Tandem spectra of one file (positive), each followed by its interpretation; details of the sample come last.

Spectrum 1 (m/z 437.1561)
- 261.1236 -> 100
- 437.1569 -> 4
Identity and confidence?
Tentative composition C20H25N2O9+. Estimated probability 0.76. CE 15.
Peaks: 437.1569 = C20H25N2O9+ (precursor); 261.1236 = C14H17N2O3+

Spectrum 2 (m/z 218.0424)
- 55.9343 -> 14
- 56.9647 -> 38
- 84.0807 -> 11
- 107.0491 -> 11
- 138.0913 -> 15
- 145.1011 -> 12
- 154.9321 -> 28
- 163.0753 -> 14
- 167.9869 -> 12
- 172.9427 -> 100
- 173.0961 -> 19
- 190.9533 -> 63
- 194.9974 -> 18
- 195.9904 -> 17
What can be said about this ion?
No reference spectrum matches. Formula: undetermined. Low-mass fragments fit 107.0491 C7H7O+. CE 30.

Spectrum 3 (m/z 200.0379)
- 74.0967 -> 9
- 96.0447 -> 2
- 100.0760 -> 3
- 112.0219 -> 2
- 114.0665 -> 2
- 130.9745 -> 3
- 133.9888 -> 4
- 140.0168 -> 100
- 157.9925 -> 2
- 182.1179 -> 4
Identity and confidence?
C8H10NO3S+; most likely C8H9NO3S as [M+H]+. No structure assigned. Estimated probability 0.86. CE 25.
Peaks: 140.0168 = C6H6NOS+

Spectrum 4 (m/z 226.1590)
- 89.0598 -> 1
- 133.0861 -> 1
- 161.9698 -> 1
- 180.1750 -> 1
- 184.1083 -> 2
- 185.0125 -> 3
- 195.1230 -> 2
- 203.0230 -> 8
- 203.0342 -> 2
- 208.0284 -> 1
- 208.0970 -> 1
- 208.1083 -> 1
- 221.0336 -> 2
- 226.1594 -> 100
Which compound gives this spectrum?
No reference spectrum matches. Formula: undetermined. CE 20.

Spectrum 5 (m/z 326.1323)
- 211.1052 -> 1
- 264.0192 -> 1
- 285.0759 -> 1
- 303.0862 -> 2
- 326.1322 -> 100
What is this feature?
Ion formula C12H21N3NaO6+; adduct and structure open. A better scan would help confirm this. CE 10.

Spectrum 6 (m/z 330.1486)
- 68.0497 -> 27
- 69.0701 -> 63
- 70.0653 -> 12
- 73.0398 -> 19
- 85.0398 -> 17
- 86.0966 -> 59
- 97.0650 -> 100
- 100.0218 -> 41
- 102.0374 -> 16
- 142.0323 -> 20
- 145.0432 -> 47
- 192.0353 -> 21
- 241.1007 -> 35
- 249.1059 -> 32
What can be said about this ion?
C14H24N3O4S+; most likely C14H23N3O4S as [M+H]+. No structure assigned. Estimated probability 0.71. CE 60.
Peaks: 249.1059 = C13H17N2OS+; 241.1007 = C11H17N2O2S+; 145.0432 = C5H9N2OS+; 142.0323 = C6H8NOS+; 102.0374 = C4H8NS+; 100.0218 = C4H6NS+; 97.0650 = C6H9O+; 86.0966 = C5H12N+; 85.0398 = C3H5N2O+; 73.0398 = C2H5N2O+; 70.0653 = C4H8N+; 69.0701 = C5H9+; 68.0497 = C4H6N+

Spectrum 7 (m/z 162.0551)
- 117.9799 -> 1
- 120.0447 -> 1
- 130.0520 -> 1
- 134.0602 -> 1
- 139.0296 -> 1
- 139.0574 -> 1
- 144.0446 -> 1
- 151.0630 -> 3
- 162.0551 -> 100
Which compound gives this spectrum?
C9H8NO2+; most likely C9H7NO2 as [M+H]+. No structure assigned. CE 10.

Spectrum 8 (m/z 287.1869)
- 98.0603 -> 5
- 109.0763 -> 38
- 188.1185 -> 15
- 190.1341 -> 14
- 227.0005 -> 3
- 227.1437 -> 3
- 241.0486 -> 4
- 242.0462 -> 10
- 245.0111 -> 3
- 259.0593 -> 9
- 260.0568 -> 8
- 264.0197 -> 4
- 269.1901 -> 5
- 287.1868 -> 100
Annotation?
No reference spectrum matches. Ranked ion formulas (unconfirmed): C16H23N4O+ (45% of fragment height). Low-mass fragments fit 109.0763 C6H9N2+, 98.0603 C5H8NO+. CE 20.

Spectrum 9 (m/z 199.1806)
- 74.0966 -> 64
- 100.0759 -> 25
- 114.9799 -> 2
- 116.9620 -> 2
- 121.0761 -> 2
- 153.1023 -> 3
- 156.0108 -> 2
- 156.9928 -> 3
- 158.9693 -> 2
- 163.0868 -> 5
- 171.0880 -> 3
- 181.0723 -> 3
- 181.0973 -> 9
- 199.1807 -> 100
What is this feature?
Tentative composition C11H23N2O+. This spectrum alone may not be enough to confirm it. Estimated probability 0.84. CE 15.
Ranked candidates for C11H22N2O [M+H]+: 3-cyclohexyl-1,1-diethylurea, CCN(CC)C(=O)NC1CCCCC1 (25%); 3-(cyclopentylmethyl)-1,1-diethylurea, CCN(CC)C(=O)NCC1CCCC1 (3%); none of these (72%)
Peaks: 199.1807 = C11H23N2O+ (precursor); 100.0759 = C5H10NO+; 74.0966 = C4H12N+

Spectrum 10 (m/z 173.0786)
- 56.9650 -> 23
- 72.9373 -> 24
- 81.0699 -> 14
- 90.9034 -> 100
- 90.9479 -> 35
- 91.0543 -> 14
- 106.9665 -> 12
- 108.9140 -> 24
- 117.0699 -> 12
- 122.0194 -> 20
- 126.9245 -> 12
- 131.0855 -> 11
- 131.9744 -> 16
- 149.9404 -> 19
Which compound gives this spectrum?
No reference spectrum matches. Formula: undetermined. CE 40.

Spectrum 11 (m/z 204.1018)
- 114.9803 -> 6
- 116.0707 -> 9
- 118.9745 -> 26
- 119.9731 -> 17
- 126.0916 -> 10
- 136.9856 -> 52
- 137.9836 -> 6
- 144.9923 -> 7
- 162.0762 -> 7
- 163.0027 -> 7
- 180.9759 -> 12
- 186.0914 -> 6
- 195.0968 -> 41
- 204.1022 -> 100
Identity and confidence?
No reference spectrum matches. Formula: undetermined. Losses from the precursor: H2O to 186.0914. Low-mass fragments fit 126.0916 C7H12NO+. CE 20.

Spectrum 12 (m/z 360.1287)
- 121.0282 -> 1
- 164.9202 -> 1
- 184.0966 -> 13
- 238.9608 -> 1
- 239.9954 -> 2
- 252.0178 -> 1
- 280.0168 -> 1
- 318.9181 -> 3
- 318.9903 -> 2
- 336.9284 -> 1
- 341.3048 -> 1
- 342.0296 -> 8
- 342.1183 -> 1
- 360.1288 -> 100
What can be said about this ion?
Tentative composition C15H22NO9+. A better scan would help confirm this. CE 10.

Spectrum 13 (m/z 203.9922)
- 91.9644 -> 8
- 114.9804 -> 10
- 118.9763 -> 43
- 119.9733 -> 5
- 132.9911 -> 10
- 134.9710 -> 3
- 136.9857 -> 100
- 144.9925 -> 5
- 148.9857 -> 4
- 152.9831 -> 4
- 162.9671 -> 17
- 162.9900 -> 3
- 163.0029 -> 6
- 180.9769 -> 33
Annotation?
Likely inorganic or metal-containing ion. Estimated probability 0.80. CE 20.

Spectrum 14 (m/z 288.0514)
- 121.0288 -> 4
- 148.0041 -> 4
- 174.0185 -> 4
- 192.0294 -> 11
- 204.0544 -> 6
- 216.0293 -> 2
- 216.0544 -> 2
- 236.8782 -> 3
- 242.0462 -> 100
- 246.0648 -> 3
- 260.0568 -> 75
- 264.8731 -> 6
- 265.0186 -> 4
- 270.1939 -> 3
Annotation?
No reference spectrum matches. Formula: undetermined. Losses from the precursor: CO to 260.0568, CH2O2 to 242.0462. CE 20.

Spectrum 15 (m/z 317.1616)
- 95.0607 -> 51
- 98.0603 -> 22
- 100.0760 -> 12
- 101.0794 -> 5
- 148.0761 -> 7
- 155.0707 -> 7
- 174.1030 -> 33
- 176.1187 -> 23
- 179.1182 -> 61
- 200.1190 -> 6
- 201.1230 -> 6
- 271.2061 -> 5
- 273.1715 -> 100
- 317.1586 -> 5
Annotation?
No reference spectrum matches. Ranked ion formulas (unconfirmed): C16H21N4O3+ (86% of fragment height). Losses from the precursor: CO2 to 273.1715. Low-mass fragments fit 174.1030 C10H12N3+, 155.0707 C8H11O3+, 100.0760 C5H10NO+, 98.0603 C5H8NO+, 95.0607 C5H7N2+. CE 25.

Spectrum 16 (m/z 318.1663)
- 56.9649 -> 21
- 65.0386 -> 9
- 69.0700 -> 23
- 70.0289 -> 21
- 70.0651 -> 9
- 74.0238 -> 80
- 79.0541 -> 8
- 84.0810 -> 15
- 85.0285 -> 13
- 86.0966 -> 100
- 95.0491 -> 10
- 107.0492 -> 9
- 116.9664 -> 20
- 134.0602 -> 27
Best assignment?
Tentative composition C13H24N3O6+. Estimated probability 0.50. CE 80.
Peaks: 134.0602 = C8H8NO+; 107.0492 = C7H7O+; 95.0491 = C6H7O+; 86.0966 = C5H12N+; 85.0285 = C4H5O2+; 84.0810 = C5H10N+; 79.0541 = C6H7+; 74.0238 = C2H4NO2+; 70.0651 = C4H8N+; 70.0289 = C3H4NO+; 69.0700 = C5H9+; 65.0386 = C5H5+

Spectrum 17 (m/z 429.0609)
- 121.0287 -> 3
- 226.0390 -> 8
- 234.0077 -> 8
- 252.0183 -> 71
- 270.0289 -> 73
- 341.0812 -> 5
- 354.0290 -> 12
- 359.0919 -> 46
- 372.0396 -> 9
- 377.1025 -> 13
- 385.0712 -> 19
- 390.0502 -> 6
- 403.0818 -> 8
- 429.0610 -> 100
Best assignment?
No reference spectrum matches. Formula: undetermined. Losses from the precursor: CO2 to 385.0712, C2H5NO2 to 354.0290. CE 20.

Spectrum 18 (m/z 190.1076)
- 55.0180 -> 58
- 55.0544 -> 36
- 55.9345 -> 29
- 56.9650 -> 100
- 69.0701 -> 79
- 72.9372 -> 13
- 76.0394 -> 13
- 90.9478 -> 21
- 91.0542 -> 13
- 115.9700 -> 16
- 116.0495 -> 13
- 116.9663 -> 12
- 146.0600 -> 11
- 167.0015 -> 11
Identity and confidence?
Ion formula C8H16NO4+; adduct and structure open. Much of the strong signal is not assigned to this ion. CE 60.

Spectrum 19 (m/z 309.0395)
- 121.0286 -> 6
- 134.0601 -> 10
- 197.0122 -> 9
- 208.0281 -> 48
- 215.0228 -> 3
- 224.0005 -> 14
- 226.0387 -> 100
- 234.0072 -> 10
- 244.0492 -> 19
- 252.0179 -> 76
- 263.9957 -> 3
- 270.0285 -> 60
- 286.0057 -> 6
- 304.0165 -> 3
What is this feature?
Likely metal adduct ion. Estimated probability 0.51. CE 30.

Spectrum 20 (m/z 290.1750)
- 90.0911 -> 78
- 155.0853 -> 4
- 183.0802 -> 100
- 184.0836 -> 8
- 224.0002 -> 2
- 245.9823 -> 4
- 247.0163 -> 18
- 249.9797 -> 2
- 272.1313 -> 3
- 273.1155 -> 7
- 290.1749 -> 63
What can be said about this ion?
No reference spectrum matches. Ranked ion formulas (unconfirmed): C17H24NO3+ (31% of fragment height). Low-mass fragments fit 90.0911 C4H12NO+. CE 10.

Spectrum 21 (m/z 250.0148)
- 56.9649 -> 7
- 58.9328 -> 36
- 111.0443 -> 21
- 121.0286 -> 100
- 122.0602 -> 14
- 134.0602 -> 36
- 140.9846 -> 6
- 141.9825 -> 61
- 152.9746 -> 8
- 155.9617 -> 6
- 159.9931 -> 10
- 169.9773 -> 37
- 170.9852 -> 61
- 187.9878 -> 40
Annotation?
Likely metal adduct ion. Estimated probability 0.56. CE 60.

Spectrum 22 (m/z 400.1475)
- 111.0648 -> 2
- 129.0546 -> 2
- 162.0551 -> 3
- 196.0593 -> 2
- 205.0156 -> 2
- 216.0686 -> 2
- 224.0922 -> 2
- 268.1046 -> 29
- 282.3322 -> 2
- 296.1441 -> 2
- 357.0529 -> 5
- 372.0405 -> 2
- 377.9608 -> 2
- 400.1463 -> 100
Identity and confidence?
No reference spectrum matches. Formula: undetermined. Losses from the precursor: C5H8O4 to 268.1046. Low-mass fragments fit 129.0546 C6H9O3+. CE 10.

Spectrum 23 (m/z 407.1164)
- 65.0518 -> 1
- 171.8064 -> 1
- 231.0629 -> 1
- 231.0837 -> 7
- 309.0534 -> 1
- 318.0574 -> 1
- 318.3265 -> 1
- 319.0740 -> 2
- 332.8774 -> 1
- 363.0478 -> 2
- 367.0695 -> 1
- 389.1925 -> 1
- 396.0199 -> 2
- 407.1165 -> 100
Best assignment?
Tentative composition C14H24NaO12+. CE 10.

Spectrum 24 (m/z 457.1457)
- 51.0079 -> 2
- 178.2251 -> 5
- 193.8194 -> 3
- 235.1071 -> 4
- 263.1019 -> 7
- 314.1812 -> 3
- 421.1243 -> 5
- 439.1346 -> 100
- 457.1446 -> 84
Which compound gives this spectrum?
C19H25N2O11+; most likely C19H24N2O11 as [M+H]+. No structure assigned. Likely class: Carboxylic acids and derivatives. A better scan would help confirm this. Estimated probability 0.89. CE 10.
Peaks: 457.1446 = C19H25N2O11+ (precursor); 439.1346 = C19H23N2O10+; 421.1243 = C19H21N2O9+

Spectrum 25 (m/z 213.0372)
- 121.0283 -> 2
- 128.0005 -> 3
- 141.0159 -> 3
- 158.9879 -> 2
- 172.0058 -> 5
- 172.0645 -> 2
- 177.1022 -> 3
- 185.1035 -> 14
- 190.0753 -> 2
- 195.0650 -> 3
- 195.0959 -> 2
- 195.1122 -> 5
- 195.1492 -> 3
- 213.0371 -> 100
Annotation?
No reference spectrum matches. Formula: undetermined. CE 15.

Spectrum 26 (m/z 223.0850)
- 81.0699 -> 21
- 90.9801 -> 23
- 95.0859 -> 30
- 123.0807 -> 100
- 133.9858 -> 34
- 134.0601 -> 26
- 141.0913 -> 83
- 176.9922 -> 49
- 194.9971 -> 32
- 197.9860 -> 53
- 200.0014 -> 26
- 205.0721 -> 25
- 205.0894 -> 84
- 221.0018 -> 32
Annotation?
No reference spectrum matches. Formula: undetermined. Low-mass fragments fit 141.0913 C8H13O2+, 81.0699 C6H9+. CE 15.

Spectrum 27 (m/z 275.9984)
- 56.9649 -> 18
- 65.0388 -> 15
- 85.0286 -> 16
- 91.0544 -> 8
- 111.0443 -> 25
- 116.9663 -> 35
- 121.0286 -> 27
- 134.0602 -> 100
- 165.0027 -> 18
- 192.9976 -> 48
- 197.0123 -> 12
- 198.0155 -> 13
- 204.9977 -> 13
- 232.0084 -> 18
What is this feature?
Tentative composition C8H11BrN3O3+. Estimated probability 0.54. CE 60.
Peaks: 232.0084 = C7H11BrN3O+; 204.9977 = C6H10BrN2O+; 192.9976 = C5H10BrN2O+; 134.0602 = C8H8NO+; 121.0286 = C7H5O2+; 111.0443 = C6H7O2+; 91.0544 = C7H7+; 85.0286 = C4H5O2+; 65.0388 = C5H5+

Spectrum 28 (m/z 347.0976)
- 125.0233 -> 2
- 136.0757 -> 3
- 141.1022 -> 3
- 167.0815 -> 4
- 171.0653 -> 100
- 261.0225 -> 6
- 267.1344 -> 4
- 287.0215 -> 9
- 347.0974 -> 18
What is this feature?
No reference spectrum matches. Formula: undetermined. Losses from the precursor: C6H8O6 to 171.0653. Low-mass fragments fit 171.0653 C8H11O4+. CE 15.

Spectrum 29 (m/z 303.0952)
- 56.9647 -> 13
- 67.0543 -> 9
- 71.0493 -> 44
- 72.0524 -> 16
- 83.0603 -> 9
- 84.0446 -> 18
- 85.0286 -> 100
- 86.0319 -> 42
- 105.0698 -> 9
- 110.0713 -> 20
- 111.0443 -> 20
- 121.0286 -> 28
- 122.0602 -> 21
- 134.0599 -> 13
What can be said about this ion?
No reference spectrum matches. Formula: undetermined. Low-mass fragments fit 134.0599 C8H8NO+, 122.0602 C7H8NO+, 111.0443 C6H7O2+, 110.0713 C5H8N3+, 105.0698 C8H9+, 85.0286 C4H5O2+, 84.0446 C4H6NO+, 83.0603 C4H7N2+, 71.0493 C4H7O+, 67.0543 C5H7+. CE 60.

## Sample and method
Source given for the study: Homo sapiens
Study: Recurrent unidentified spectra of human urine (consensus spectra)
